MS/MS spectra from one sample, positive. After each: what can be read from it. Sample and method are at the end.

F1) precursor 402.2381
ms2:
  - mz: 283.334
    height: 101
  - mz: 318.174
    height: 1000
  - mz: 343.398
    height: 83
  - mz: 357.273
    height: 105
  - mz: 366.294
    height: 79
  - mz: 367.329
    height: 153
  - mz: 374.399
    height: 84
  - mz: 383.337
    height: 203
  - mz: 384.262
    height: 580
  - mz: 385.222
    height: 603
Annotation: Best ion formula, uncertain: C22H32N3O4+. RT 18.9 min.

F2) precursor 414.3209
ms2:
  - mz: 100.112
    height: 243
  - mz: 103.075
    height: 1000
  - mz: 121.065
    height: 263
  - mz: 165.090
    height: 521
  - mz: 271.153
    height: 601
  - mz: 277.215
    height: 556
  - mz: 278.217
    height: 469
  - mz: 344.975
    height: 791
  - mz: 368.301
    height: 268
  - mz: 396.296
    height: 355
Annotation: The ion is C23H44NO5+. RT 18.7 min.

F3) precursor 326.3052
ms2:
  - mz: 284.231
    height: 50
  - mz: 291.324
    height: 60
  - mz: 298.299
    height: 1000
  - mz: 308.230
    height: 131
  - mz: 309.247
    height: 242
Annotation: The ion is C20H40NO2+. This scan alone may not settle the call. Much of the strong signal is not assigned to this ion. RT 20.5 min.

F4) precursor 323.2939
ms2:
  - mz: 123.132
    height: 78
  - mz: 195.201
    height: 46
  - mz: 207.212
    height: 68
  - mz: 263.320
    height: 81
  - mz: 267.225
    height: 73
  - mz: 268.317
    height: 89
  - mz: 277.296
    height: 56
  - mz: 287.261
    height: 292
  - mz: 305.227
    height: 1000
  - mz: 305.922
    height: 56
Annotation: The ion is C21H39O2+. This scan alone may not settle the call. Much of the strong signal is not assigned to this ion. RT 19.3 min.

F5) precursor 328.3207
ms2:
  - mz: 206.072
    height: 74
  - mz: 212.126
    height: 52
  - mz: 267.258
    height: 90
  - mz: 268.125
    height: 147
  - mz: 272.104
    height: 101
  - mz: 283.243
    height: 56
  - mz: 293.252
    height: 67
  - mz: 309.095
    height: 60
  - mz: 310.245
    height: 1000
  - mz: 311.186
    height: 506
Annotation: Best ion formula, uncertain: C20H42NO2+. Much of the strong signal is not assigned to this ion. RT 19.8 min.

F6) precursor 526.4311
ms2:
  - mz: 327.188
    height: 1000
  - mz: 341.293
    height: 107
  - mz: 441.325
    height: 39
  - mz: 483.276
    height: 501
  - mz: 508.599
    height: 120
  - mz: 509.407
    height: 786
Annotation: Best ion formula, uncertain: C27H60NO8+. This scan alone may not settle the call. RT 20.5 min.

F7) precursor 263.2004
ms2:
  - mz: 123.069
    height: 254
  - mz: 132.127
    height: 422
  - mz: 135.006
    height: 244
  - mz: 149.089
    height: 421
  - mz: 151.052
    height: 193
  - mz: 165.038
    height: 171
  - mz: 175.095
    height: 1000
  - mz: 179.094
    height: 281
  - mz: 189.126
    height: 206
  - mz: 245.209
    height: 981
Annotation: The ion is C17H27O2+. This scan alone may not settle the call. Much of the strong signal is not assigned to this ion. RT 20.2 min.

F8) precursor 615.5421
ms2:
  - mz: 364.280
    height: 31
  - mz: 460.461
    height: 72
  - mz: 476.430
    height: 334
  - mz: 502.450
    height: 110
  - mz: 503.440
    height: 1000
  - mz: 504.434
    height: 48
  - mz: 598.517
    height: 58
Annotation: Reads as inorganic or metal-containing ion. This scan alone may not settle the call. RT 19.6 min.

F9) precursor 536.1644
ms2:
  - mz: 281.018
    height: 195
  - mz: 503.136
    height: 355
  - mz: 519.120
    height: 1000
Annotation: Reads as siloxane background ion. This scan alone may not settle the call. RT 19.3 min.

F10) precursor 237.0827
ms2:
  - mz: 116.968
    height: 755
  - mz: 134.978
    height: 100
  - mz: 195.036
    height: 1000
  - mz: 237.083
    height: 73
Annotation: Probably not a sample metabolite as such: calcium adduct ion, CaC8H21O3S+. RT 19.5 min.

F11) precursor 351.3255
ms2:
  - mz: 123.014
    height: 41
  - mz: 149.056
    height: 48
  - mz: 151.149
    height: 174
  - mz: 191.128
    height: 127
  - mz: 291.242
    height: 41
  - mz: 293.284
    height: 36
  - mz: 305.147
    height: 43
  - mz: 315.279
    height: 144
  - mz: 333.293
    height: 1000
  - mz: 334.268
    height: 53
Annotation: Best ion formula, uncertain: C23H43O2+. This scan alone may not settle the call. Much of the strong signal is not assigned to this ion. RT 18.8 min.

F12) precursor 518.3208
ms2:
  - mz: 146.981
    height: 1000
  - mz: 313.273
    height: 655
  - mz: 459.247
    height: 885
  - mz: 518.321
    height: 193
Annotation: Tentatively the lipid LPC 16:0 (C24H50NO7P, [M+Na]+). RT 19.1 min.
Peak formulas, by exact mass: 518.321 precursor; 459.247 C21H41NaO7P+ (loss of C3H9N); 313.273 C19H37O3+; 146.981 C2H5NaO4P+

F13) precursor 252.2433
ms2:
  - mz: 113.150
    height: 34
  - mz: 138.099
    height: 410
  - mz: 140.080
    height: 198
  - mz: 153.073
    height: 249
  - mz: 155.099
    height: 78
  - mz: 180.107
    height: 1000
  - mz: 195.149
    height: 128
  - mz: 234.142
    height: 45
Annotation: The ion is C15H30N3+. This scan alone may not settle the call. Much of the strong signal is not assigned to this ion. RT 18.9 min.

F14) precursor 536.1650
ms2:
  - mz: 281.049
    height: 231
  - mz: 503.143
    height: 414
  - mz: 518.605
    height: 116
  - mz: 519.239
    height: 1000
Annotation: Reads as siloxane background ion. This scan alone may not settle the call. RT 20.4 min.

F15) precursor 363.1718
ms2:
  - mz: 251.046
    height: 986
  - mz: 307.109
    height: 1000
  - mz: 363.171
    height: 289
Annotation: Ion C20H28O4P+, likely [M+H]+ of C20H27O4P; structure open. Class: Organic phosphoric acids and derivatives. RT 20.1 min.
Ranked candidates for C20H27O4P [M+H]+: bis(4-tert-butylphenyl) hydrogen phosphate, CC(C)(C)c1ccc(OP(=O)(O)Oc2ccc(C(C)(C)C)cc2)cc1 0.28; bis(2-tert-butylphenyl) hydrogen phosphate, CC(C)(C)c1ccccc1OP(=O)(O)Oc1ccccc1C(C)(C)C 0.08; none of these 0.64
Peak formulas, by exact mass: 363.171 precursor; 307.109 C16H20O4P+ (loss of C4H8); 251.046 C12H12O4P+

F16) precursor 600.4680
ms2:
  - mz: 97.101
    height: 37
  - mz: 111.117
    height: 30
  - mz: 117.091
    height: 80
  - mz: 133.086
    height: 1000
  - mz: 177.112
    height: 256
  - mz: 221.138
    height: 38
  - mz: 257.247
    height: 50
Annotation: Likely Polidocanol, CCCCCCCCCCCCOCCOCCOCCOCCOCCOCCOCCOCCOCCO or a close isomer (C30H62O10, [M+NH4]+). Class: Organooxygen compounds. RT 18.7 min.
Ranked candidates for C30H62O10 [M+NH4]+: Polidocanol, CCCCCCCCCCCCOCCOCCOCCOCCOCCOCCOCCOCCOCCO 0.75; none of these 0.25
Peak formulas, by exact mass: 257.247 C16H33O2+; 177.112 C8H17O4+; 133.086 C6H13O3+; 117.091 C6H13O2+

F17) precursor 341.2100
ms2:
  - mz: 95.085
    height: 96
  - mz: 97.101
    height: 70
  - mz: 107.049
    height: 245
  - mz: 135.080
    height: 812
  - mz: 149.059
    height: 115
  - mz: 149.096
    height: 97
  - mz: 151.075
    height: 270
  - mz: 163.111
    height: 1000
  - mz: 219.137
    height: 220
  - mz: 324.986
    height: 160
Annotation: Ion C22H29O3+, likely [M+H]+ of C22H28O3; structure open. RT 18.6 min.
Peak formulas, by exact mass: 219.137 C14H19O2+; 163.111 C11H15O+; 151.075 C9H11O2+; 149.096 C10H13O+; 149.059 C9H9O2+; 135.080 C9H11O+; 107.049 C7H7O+; 97.101 C7H13+; 95.085 C7H11+

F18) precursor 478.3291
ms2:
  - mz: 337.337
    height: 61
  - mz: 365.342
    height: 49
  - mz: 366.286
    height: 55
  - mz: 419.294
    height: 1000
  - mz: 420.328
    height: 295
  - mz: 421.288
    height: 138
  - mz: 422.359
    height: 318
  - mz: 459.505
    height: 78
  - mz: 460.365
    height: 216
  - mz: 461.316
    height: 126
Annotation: The ion is C24H49NO6P+. This scan alone may not settle the call. RT 20.2 min.

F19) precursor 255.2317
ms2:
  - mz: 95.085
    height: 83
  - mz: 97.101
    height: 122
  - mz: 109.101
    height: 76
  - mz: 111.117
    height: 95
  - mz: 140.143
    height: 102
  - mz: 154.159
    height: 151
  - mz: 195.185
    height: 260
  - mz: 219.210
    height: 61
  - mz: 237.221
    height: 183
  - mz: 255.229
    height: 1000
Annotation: Mass differences fit H2O to 237.221, 2 H2O to 219.210. Fragments with one fitting formula: 111.117 C8H15+, 109.101 C8H13+, 97.101 C7H13+, 95.085 C7H11+. RT 19.2 min.

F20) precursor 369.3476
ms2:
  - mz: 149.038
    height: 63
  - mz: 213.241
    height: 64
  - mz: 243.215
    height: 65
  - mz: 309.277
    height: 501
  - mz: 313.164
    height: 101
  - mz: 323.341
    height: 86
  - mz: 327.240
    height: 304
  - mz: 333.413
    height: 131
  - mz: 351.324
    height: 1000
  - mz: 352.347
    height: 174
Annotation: Best ion formula, uncertain: C22H45N2O2+. Another ion of the same compound would help confirm this. Much of the strong signal is not assigned to this ion. RT 19.7 min.

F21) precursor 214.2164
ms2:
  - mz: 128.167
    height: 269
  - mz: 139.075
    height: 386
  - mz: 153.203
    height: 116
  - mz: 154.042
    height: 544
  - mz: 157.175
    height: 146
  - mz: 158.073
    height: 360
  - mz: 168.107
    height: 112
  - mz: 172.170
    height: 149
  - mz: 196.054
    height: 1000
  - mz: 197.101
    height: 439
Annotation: Mass differences fit C3H6 to 172.170. Fragments with one fitting formula: 172.170 C10H22NO+. RT 18.6 min.

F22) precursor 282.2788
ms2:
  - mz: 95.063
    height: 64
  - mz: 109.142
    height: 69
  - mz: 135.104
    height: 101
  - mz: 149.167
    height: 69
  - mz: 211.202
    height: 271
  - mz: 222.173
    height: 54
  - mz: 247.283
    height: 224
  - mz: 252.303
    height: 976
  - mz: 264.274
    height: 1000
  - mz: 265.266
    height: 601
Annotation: Best ion formula, uncertain: C18H36NO+. Much of the strong signal is not assigned to this ion. RT 19.9 min.

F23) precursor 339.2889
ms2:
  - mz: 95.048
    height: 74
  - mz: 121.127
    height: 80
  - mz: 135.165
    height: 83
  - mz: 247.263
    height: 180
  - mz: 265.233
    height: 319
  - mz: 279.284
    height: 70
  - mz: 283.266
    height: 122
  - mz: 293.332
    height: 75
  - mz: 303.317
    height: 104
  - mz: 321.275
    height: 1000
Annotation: Best ion formula, uncertain: C21H39O3+. RT 18.7 min.

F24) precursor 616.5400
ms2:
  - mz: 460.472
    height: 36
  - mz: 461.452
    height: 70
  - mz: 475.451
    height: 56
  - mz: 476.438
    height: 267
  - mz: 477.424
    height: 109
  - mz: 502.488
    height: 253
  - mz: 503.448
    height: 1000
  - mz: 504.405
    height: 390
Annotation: Reads as inorganic or metal-containing ion. This scan alone may not settle the call. RT 20.6 min.

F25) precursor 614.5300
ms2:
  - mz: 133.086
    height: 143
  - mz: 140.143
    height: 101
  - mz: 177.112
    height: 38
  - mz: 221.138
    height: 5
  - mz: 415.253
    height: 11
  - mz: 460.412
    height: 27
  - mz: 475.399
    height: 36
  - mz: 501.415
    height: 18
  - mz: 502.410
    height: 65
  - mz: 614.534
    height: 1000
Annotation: Fragments with one fitting formula: 140.143 C9H18N+, 133.086 C6H13O3+. RT 20.0 min.

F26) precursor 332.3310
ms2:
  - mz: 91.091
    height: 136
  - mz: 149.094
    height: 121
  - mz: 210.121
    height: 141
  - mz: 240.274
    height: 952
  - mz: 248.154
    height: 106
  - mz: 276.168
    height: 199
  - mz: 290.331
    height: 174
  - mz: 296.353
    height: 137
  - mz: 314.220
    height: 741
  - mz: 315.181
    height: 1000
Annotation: Best ion formula, uncertain: C23H42N+. RT 18.6 min.

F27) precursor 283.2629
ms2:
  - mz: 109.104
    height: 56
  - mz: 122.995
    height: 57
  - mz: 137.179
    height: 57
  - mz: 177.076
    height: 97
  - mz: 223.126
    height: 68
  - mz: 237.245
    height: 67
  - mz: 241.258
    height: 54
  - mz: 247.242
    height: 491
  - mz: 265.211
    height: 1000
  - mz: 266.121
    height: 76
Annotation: Ion C18H35O2+, likely [M+H]+ of C18H34O2; structure open. Much of the strong signal is not assigned to this ion. RT 19.1 min.

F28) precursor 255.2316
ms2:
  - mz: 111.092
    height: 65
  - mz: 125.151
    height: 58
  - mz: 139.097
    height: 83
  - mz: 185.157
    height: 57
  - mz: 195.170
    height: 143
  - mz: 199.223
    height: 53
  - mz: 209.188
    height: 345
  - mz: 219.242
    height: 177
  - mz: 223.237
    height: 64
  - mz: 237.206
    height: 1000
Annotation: The ion is C16H31O2+. This scan alone may not settle the call. Much of the strong signal is not assigned to this ion. RT 20.4 min.

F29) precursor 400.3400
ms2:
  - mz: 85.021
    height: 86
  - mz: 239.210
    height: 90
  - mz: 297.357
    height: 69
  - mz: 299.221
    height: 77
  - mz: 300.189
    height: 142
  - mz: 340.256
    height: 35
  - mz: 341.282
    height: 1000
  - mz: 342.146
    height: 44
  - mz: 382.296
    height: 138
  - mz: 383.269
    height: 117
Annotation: Best ion formula, uncertain: C23H46NO4+. This scan alone may not settle the call. Much of the strong signal is not assigned to this ion. RT 19.2 min.

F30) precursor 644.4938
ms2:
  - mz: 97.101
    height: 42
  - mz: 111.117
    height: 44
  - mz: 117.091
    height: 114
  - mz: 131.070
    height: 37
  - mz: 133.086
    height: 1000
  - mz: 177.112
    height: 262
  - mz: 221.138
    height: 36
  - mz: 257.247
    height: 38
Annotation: Tentatively CCCCCCCCCCCCOCCOCCOCCOCCOCCOCCOCCOCCOCCOCCO or a related isomer (C32H66O11, [M+NH4]+). Class: Organooxygen compounds. RT 18.7 min.
Ranked candidates for C32H66O11 [M+NH4]+: CCCCCCCCCCCCOCCOCCOCCOCCOCCOCCOCCOCCOCCOCCO 0.70; none of these 0.30
Peak formulas, by exact mass: 177.112 C8H17O4+; 133.086 C6H13O3+; 117.091 C6H13O2+; 111.117 C8H15+; 97.101 C7H13+

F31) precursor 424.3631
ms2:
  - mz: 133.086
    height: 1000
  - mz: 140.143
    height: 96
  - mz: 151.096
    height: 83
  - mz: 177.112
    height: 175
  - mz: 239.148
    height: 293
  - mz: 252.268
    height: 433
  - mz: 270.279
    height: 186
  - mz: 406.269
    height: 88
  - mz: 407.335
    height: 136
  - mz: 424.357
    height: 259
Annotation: Likely Laureth-5, CCCCCCCCCCCCOCCOCCOCCOCCOCCO or a close isomer (C22H46O6, [M+NH4]+). Class: Organooxygen compounds. RT 20.3 min.
Ranked candidates for C22H46O6 [M+NH4]+: Laureth-5, CCCCCCCCCCCCOCCOCCOCCOCCOCCO 0.76; none of these 0.24
Peak formulas, by exact mass: 407.335 C22H47O6+ (loss of NH3); 239.148 C10H23O6+; 151.096 C6H15O4+

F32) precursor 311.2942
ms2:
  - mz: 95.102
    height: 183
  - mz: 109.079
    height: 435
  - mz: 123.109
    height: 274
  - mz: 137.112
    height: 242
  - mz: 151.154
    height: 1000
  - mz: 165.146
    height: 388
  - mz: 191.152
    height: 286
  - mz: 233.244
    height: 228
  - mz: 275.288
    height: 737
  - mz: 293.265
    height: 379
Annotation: Best ion formula, uncertain: C20H39O2+. Much of the strong signal is not assigned to this ion. RT 20.0 min.

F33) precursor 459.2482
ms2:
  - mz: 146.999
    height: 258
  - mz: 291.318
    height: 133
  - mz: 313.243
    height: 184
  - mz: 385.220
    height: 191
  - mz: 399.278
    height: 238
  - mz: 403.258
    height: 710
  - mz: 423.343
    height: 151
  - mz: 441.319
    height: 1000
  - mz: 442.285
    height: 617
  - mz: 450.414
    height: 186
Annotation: Best ion formula, uncertain: C21H41NaO7P+. This scan alone may not settle the call. RT 20.3 min.

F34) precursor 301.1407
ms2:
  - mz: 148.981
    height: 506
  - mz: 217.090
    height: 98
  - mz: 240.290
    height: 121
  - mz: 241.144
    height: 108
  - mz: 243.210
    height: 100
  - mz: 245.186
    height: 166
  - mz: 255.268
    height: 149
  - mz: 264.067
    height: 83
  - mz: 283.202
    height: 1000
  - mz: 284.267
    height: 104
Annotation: Best ion formula, uncertain: C16H22NaO4+. This scan alone may not settle the call. Much of the strong signal is not assigned to this ion. RT 19.4 min.

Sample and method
Species: Homo sapiens
Acquired on: LTQ Orbitrap Velos
Method: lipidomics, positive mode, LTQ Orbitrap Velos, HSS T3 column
Time: 0 h
Treatment: icMERS-CoV infection
Extract: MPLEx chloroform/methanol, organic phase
Material: primary human airway epithelial cells
Dataset: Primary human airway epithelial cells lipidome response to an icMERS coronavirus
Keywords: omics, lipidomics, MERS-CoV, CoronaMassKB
